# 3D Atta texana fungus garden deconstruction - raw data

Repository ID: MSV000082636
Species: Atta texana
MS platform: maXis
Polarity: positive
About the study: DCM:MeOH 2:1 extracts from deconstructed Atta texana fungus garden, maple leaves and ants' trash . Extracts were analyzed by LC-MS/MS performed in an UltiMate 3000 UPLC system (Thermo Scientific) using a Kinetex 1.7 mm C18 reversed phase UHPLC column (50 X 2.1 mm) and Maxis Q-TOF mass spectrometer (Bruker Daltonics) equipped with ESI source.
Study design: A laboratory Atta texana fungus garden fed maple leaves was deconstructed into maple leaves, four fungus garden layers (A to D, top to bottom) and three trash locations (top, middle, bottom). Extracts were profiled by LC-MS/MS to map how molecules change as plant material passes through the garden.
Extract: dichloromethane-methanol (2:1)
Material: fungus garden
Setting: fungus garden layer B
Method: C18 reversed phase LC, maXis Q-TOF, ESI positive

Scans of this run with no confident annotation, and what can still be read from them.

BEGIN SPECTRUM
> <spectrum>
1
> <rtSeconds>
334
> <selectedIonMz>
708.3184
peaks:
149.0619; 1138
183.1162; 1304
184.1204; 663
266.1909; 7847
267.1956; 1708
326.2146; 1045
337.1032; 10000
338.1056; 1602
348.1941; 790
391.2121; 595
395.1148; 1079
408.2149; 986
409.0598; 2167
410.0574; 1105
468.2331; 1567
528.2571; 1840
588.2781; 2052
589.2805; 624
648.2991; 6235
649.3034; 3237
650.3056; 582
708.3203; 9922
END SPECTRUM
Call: Mass differences fit C2H4O2 to 648.2991, C6H12O6 to 528.2571.

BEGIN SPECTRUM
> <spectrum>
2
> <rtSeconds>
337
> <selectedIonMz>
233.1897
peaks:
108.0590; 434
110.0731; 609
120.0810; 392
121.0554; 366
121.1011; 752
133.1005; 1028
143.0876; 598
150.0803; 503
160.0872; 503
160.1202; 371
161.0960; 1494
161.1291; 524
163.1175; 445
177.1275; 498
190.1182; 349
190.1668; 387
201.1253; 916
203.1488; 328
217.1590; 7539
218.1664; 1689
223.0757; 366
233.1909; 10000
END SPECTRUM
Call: Ion formula probably C16H25O+.
Ranked candidates for C16H24O [M+H]+: 0.32 1-(2,6,6-Trimethyl-2-cyclohexen-1-yl)-1,6-heptadien-3-one, C=CCCC(=O)C=CC1C(C)=CCCC1(C)C; 0.68 something else
Fragment ions: 233.1909 precursor; 218.1664 C15H22O+•; 217.1590 C15H21O+; 177.1275 C12H17O+; 161.0960 C11H13O+; 133.1005 C10H13+; 121.1011 C9H13+

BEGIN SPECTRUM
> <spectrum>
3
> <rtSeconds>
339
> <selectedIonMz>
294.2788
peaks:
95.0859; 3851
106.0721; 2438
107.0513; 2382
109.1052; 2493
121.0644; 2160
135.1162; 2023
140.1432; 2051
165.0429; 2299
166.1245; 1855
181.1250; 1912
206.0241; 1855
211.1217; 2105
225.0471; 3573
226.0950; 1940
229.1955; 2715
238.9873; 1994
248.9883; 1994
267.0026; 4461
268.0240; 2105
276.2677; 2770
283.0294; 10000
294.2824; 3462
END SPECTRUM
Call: Ion formula probably C19H36NO+.

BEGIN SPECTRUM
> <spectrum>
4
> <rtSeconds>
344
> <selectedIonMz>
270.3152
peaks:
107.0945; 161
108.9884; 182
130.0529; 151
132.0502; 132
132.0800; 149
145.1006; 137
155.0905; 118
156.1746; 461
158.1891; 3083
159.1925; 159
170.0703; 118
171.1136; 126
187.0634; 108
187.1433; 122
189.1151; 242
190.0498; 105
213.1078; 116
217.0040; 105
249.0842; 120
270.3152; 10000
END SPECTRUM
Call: Ion formula C18H40N+; adduct and structure open. A better scan would help confirm this.

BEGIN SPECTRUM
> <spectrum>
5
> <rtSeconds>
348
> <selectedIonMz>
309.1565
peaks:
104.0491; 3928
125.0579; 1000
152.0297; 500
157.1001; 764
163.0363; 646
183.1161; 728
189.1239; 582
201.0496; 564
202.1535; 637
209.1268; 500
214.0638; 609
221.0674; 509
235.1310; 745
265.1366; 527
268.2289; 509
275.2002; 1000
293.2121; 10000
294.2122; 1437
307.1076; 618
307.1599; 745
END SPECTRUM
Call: Ion formula probably C17H22N2NaO2+. Another ion of the same compound would help confirm this. Much of the strong signal is not assigned to this ion.

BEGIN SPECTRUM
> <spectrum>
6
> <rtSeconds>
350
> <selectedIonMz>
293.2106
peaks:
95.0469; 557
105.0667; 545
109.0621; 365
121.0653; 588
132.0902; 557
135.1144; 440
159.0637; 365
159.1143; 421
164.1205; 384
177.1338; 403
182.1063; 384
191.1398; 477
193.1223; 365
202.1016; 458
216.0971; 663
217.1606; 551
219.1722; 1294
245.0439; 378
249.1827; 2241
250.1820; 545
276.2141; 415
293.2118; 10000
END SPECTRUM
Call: Ion formula probably C18H29O3+. A better scan would help confirm this.

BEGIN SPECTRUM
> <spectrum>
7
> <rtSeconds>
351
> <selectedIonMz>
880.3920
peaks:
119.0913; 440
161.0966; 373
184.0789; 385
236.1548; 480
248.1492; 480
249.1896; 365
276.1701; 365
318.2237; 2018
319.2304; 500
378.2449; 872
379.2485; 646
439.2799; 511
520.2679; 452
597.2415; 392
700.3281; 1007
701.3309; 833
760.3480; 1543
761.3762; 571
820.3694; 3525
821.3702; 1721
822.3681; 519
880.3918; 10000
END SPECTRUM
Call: Mass differences fit C2H4O2 to 820.3694, C6H12O6 to 700.3281.

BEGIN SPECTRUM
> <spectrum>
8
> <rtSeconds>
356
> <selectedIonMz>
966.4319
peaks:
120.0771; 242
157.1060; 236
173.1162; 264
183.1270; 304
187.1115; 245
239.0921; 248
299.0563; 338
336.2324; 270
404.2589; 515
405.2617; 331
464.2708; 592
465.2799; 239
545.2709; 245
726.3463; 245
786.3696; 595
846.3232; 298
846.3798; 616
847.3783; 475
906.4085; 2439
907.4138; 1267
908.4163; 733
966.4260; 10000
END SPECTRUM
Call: Mass differences fit C2H4O2 to 906.4085, C6H12O6 to 786.3696.
